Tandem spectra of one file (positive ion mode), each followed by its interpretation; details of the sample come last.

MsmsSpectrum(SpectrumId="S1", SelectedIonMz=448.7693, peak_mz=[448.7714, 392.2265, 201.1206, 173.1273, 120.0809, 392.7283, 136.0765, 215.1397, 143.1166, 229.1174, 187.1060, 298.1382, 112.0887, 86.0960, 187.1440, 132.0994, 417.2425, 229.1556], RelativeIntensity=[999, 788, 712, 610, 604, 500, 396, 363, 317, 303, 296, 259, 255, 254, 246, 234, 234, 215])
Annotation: By mass alone: 120.0809 C8H10N+, 86.0960 C5H12N+. No formula scored well. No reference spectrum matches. It comes off at 3.5 min.

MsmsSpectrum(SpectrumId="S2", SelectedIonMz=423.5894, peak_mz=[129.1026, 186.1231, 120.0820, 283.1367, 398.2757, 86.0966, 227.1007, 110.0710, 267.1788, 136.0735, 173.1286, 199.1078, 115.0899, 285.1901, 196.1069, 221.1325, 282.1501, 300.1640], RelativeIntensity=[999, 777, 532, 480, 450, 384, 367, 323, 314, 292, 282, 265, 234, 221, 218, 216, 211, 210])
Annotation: By mass alone: 129.1026 C6H13N2O+, 110.0710 C5H8N3+, 86.0966 C5H12N+. No formula scored well. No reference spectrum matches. It comes off at 3.5 min.

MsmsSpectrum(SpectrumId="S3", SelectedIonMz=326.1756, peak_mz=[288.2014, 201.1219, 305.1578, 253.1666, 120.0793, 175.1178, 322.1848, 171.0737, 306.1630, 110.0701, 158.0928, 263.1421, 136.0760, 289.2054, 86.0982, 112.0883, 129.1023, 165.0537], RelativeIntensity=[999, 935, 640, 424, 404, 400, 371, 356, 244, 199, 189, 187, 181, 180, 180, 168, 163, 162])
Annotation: By mass alone: 136.0760 C8H10NO+, 129.1023 C6H13N2O+. No formula scored well. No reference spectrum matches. It comes off at 3.5 min.

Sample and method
Organism or sample type: Homo sapiens
MS platform: maXis
Method: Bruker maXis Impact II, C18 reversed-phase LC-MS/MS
Clinical group: cystic fibrosis
Extract: ethyl acetate and methanol
Material: sputum
Title: Longitudinal CF Sputum Samples
Keywords: Cystic Fibrosis
